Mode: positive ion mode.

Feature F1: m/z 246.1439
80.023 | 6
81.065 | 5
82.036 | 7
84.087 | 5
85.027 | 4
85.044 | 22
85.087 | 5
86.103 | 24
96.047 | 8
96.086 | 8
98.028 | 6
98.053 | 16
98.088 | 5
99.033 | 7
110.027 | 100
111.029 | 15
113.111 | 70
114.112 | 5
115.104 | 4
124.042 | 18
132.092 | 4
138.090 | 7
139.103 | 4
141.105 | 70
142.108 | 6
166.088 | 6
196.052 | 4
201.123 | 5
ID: Tentative composition C10H20N3O4+. This scan alone may not settle the call. Much of the strong signal is not assigned to this ion. Retention time: 1.0 min.

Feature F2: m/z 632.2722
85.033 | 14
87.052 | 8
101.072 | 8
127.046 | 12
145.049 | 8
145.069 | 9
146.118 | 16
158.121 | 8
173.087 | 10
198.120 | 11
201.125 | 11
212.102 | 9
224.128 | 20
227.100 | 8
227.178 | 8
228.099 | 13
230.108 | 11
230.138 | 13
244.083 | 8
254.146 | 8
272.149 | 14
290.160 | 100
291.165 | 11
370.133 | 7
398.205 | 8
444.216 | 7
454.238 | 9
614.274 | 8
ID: By mass alone: 146.118 C7H16NO2+. Formula: undetermined. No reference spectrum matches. Retention time: 2.5 min.

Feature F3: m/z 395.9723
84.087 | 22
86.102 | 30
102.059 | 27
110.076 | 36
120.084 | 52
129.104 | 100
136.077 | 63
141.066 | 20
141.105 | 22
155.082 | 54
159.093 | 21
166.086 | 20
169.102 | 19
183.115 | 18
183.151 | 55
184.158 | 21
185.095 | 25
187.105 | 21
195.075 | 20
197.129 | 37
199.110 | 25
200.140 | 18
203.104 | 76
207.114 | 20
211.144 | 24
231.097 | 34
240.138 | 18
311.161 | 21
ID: By mass alone: 169.102 C13H13+, 141.066 C6H9N2O2+. Formula: undetermined. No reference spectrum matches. Retention time: 2.8 min.

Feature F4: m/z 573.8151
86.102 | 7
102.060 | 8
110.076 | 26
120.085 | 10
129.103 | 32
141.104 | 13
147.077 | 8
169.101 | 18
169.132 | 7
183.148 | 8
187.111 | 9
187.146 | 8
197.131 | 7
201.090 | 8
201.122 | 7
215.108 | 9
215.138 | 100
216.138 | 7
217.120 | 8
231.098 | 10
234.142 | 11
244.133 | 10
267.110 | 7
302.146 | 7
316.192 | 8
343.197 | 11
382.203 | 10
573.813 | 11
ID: By mass alone: 169.101 C13H13+, 147.077 C5H11N2O3+. Formula: undetermined. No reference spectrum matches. Retention time: 3.0 min.

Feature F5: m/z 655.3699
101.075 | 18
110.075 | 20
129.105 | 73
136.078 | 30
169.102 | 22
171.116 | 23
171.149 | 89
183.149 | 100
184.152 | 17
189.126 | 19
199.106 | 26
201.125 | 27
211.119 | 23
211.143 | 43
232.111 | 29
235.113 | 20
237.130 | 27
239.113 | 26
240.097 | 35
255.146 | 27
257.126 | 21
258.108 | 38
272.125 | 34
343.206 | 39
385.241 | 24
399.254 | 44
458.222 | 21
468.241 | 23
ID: By mass alone: 171.149 C9H19N2O+. Formula: undetermined. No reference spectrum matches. Retention time: 3.2 min.

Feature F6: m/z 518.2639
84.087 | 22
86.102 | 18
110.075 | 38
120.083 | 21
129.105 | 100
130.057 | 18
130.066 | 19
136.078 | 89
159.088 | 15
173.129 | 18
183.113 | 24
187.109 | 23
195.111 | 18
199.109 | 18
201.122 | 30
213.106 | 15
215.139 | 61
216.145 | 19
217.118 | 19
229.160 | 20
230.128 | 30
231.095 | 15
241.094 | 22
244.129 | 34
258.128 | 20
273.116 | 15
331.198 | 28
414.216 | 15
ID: By mass alone: 130.066 C9H8N+. Formula: undetermined. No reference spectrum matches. Retention time: 3.3 min.

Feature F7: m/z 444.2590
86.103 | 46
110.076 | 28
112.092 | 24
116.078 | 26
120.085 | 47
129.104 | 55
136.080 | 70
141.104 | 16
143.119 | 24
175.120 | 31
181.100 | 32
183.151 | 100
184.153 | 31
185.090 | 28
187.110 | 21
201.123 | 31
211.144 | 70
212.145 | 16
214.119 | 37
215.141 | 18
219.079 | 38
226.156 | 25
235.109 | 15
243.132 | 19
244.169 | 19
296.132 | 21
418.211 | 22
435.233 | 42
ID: Formula: undetermined. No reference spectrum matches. Retention time: 3.3 min.

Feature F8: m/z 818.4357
136.077 | 18 "C8H10NO+"
156.079 | 11
169.098 | 10 "C8H13N2O2+"
181.097 | 27 "C9H13N2O2+"
183.152 | 25
186.088 | 13 "C7H12N3O3+"
187.110 | 13 "C11H13N3+•"
211.144 | 59 "C11H19N2O2+"
215.134 | 17
229.152 | 10
242.150 | 17 "C11H20N3O3+"
257.116 | 19 "C14H15N3O2+•"
275.103 | 14 "C14H15N2O4+"
292.125 | 45 "C9H18N5O6+"
293.124 | 11
310.151 | 15
339.201 | 15
359.215 | 11
399.259 | 100
420.185 | 31 "C14H26N7O8+"
457.247 | 11
509.304 | 16
527.326 | 17
602.325 | 16
630.325 | 20 "C30H44N7O8+"
743.393 | 13
744.401 | 9
818.445 | 27 "precursor"
ID: Tentative composition C38H60N9O11+. (p = 0.52). Retention time: 3.4 min.

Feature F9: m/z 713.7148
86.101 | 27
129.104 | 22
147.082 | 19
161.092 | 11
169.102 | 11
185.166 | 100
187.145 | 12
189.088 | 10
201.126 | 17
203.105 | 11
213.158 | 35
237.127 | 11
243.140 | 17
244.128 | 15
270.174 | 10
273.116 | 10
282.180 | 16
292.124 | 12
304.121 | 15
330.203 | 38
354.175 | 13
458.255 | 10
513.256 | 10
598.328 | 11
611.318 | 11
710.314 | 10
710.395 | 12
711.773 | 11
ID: By mass alone: 169.102 C13H13+, 161.092 C6H13N2O3+. Formula: undetermined. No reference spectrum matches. Retention time: 3.4 min.

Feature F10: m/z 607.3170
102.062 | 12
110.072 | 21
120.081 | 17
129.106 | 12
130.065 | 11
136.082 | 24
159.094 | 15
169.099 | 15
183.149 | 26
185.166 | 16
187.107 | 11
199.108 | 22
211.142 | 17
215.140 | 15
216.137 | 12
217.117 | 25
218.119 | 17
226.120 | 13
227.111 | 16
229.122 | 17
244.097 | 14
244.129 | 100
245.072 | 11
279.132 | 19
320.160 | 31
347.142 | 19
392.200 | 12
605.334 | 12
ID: By mass alone: 130.065 C9H8N+, 120.081 C8H10N+. Formula: undetermined. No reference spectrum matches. Retention time: 3.5 min.

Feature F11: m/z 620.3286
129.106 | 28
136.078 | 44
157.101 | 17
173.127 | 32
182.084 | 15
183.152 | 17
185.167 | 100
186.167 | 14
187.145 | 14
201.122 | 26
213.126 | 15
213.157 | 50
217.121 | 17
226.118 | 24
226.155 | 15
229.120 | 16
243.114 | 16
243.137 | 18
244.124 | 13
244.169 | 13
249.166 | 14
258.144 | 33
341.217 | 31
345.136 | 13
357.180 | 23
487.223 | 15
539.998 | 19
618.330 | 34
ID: By mass alone: 157.101 C12H13+. Formula: undetermined. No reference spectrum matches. Retention time: 3.5 min.

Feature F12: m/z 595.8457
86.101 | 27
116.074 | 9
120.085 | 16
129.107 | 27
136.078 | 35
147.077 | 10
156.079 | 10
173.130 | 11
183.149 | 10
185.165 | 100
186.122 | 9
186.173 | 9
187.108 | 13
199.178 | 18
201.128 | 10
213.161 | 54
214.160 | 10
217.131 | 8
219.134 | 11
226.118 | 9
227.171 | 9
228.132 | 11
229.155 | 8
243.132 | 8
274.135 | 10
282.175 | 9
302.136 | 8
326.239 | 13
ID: By mass alone: 147.077 C5H11N2O3+. Formula: undetermined. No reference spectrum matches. Retention time: 3.5 min.

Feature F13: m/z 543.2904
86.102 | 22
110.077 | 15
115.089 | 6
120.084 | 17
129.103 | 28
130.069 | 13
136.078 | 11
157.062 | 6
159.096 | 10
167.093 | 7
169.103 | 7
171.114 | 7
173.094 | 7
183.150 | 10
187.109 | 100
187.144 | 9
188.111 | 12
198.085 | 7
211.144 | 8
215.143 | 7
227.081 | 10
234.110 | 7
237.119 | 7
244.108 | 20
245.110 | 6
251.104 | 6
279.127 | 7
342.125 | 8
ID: By mass alone: 167.093 C7H11N4O+. Formula: undetermined. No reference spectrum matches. Retention time: 3.8 min.

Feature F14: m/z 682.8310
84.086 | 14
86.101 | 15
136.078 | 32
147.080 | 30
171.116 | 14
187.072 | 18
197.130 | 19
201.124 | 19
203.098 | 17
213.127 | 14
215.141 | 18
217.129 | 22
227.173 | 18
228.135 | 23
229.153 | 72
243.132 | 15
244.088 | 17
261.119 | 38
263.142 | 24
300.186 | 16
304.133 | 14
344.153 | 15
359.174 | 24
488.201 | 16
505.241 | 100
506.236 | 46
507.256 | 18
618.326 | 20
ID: Formula: undetermined. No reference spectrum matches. Retention time: 3.8 min.

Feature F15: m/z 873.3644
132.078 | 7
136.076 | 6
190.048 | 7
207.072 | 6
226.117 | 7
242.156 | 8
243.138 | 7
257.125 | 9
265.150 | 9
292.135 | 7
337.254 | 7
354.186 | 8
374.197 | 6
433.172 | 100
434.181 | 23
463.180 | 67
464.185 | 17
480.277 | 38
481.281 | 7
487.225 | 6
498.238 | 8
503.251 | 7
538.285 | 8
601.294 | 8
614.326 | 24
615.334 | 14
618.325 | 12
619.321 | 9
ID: By mass alone: 136.076 C8H10NO+. Formula: undetermined. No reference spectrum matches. Retention time: 4.3 min.

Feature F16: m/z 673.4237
84.051 | 7
86.101 | 7
136.078 | 6
145.029 | 8 "C9H5O2+"
147.081 | 6 "C10H11O+"
183.151 | 14
185.163 | 6
199.186 | 17
200.187 | 6
211.142 | 7
217.134 | 33 "C13H17N2O+"
218.138 | 9
219.107 | 6
225.121 | 9
227.176 | 36 "C12H23N2O2+"
237.121 | 35
242.151 | 22
245.127 | 69
246.134 | 15 "C11H20NO5+"
268.137 | 8
314.202 | 13
334.174 | 100 "C12H24N5O6+"
335.179 | 19
336.183 | 9
339.250 | 6
355.236 | 6
512.243 | 7
513.273 | 6
ID: Tentative composition C35H57N6O7+. (p = 0.52). Retention time: 4.7 min.

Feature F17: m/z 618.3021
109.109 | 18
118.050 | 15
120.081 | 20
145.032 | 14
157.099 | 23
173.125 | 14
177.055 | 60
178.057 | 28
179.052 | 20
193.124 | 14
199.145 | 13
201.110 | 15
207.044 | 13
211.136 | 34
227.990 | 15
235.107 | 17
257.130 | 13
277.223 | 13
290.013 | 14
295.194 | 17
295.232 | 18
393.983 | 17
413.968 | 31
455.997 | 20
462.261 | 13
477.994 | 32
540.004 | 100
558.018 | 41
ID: By mass alone: 120.081 C8H10N+, 118.050 C4H8NO3+. Formula: undetermined. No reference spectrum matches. Retention time: 4.8 min.

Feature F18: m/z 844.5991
86.100 | 3
104.111 | 12
115.097 | 3
181.030 | 4
184.077 | 7 "C12H10NO+"
198.061 | 3
217.078 | 3
240.096 | 5
257.158 | 4
277.165 | 3
311.260 | 7
357.297 | 3
393.261 | 3
434.279 | 3
452.310 | 100
453.273 | 3
453.314 | 19
454.329 | 35 "C22H49NO6P+"
455.327 | 7
457.234 | 7 "C23H38O7P+"
474.290 | 11
475.299 | 7
476.308 | 7
481.327 | 4
494.312 | 4
516.303 | 15
532.327 | 3
577.764 | 3
ID: Tentative composition C46H87NO10P+. The call may need more than this one scan. (p = 0.60). Retention time: 6.2 min.

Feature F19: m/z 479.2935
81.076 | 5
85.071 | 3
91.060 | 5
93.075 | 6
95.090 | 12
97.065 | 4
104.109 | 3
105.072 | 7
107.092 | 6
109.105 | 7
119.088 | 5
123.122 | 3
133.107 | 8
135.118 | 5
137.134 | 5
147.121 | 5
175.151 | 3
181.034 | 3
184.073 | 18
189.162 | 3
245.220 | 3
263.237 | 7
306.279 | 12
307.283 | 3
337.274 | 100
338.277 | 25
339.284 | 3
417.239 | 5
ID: Ion formula C23H45NO7P+; adduct and structure open. What was isolated is the M+1 isotope of that ion. (p = 0.93). Retention time: 6.2 min.

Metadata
Organism or sample type: Mus musculus
Acquired on: maXis 4G
Treatment: glycocholic acid gavage
Extract: methanol-water (7:3)
Material: stomach
Data set: Bile acids gavage experiment
